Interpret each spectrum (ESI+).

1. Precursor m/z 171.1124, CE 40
strong (>30%): 72.045 [C3H6NO+] 89.071 [C3H9N2O+] 171.113 [C8H15N2O2+ (precursor)]
medium (5-30%): 50.952 51.080 113.987
ID: C8H15N2O2+; most likely C8H14N2O2 as [M+H]+. No structure assigned. RT = 5.7 min

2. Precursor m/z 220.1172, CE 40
strong (>30%): 90.055 [C3H8NO2+] 202.107 [C9H16NO4+] 220.117 [C9H18NO5+ (precursor)]
ID: Likely pantothenic acid, CC(C)(CO)C(O)C(=O)NCCC(=O)O (C9H17NO5, [M+H]+). RT = 5.8 min.
Ranked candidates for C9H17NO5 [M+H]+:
pantothenic acid, CC(C)(CO)C(O)C(=O)NCCC(=O)O: 0.90
something else: 0.10

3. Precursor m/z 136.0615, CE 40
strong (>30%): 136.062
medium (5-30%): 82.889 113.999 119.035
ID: Composition C5H6N5+; not identified further. RT = 6.2 min

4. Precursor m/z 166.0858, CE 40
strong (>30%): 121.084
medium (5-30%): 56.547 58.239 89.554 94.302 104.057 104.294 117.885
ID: Composition C9H12NO2+; not identified further. Much of the strong signal is not assigned to this ion. RT = 6.6 min

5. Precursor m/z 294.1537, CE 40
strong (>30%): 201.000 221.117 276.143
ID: Best ion formula, uncertain: C12H24NO7+. A better scan would help confirm this. RT = 6.6 min

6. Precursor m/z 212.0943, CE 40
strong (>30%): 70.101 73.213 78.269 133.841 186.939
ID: Best ion formula, uncertain: C7H18NO4S+. A better scan would help confirm this. Much of the strong signal is not assigned to this ion. RT = 6.7 min

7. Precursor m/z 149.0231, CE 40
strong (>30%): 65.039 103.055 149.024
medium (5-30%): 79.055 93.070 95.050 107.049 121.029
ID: Composition C8H5O3+; not identified further. RT = 6.7 min

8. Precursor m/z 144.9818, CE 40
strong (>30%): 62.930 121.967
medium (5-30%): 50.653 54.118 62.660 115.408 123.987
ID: Reads as inorganic or metal-containing ion. RT = 7.0 min

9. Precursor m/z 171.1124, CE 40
strong (>30%): 72.045 [C3H6NO+] 89.071 [C3H9N2O+] 171.112 [C8H15N2O2+ (precursor)]
medium (5-30%): 55.055 [C4H7+] 60.907 61.888 77.029 163.111
ID: Best ion formula, uncertain: C8H15N2O2+. RT = 7.0 min.
Ranked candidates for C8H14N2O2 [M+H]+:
2-methyl-5-propan-2-yl-2,5-dihydropyrazine-3,6-diol, CC1N=C(O)C(C(C)C)N=C1O: 0.22
something else: 0.78

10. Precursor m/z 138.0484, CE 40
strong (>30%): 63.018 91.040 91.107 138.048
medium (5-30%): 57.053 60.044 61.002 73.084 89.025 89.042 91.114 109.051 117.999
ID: Neutral losses: C2H5NO2 to 63.018. RT = 7.8 min

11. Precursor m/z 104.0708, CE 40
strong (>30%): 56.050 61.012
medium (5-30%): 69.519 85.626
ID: C4H10NO2+; most likely C4H9NO2 as [M+H]+. No structure assigned. Much of the strong signal is not assigned to this ion. RT = 7.9 min

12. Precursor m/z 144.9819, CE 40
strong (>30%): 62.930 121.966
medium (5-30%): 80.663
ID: Reads as inorganic or metal-containing ion. RT = 8.3 min

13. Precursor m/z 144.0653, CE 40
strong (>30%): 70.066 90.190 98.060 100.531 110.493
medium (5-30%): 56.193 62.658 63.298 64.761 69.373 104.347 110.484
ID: C6H10NO3+; most likely C6H9NO3 as [M+H]+. No structure assigned. Much of the strong signal is not assigned to this ion. RT = 8.3 min

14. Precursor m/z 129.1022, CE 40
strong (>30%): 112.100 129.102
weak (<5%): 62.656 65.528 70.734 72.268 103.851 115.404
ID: Composition C6H13N2O+; not identified further. A better scan would help confirm this. RT = 8.6 min

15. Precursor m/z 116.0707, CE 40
strong (>30%): 70.066 [C4H8N+]
medium (5-30%): 116.071 [C5H10NO2+ (precursor)]
ID: [M+H]+ of C5H9NO2; best candidate, uncertain: Proline, O=C(O)C1CCCN1. A better scan would help confirm this. RT = 8.9 min.
Ranked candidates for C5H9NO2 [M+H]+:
Proline, O=C(O)C1CCCN1: 0.68
Allylglycine, C=CCC(N)C(=O)O: 0.04
something else: 0.28

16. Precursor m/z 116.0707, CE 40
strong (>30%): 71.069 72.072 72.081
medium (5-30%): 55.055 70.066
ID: Best ion formula, uncertain: C5H10NO2+. Much of the strong signal is not assigned to this ion. RT = 9.1 min

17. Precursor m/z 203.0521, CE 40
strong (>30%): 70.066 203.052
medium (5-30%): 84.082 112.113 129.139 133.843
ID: Not annotated. RT = 9.7 min

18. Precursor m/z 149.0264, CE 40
strong (>30%): 65.006 [CH5OS+] 149.027 [C5H9O3S+ (precursor)]
medium (5-30%): 57.034 [C3H5O+] 59.044 62.991 [CH3OS+] 99.110
ID: Composition C5H9O3S+; not identified further. A better scan would help confirm this. RT = 9.8 min

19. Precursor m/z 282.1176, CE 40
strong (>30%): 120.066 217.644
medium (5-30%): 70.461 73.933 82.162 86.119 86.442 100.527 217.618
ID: Best ion formula, uncertain: C10H20NO8+. Much of the strong signal is not assigned to this ion. RT = 10.0 min

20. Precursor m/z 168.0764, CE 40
strong (>30%): 61.970 95.061 [C5H7N2+] 168.077 [C7H10N3O2+ (precursor)]
ID: [M+H]+ of C7H9N3O2; best candidate, uncertain: Spinacine, O=C(O)C1Cc2[nH]cnc2CN1. A better scan would help confirm this. RT = 10.1 min.
Ranked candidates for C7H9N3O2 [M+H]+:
Spinacine, O=C(O)C1Cc2[nH]cnc2CN1: 0.54
something else: 0.46

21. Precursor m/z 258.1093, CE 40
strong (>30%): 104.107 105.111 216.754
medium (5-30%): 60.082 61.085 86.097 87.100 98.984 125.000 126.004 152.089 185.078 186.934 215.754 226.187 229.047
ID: Composition C8H21NO6P+; not identified further. Much of the strong signal is not assigned to this ion. RT = 10.4 min

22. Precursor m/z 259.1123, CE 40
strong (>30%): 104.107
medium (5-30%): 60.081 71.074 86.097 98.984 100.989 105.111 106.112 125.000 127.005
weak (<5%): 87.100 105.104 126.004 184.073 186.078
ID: Composition C8H21NO6P+; not identified further. Class: Glycerophospholipids. What was isolated is the M+1 isotope of that ion. RT = 10.5 min

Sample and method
Mass spectrometer: Thermo Q Exactive Orbitrap
Run details: run type: medium control; material: DMEM with 10% fetal bovine serum; chromatography: HILIC; SeQuant ZIC-pHILIC 5um polymer, 150x2.1mm; group: +DON
Project: Identifying a tryptophan derivative in hydrogen peroxide-treated cell culture medium
Accession: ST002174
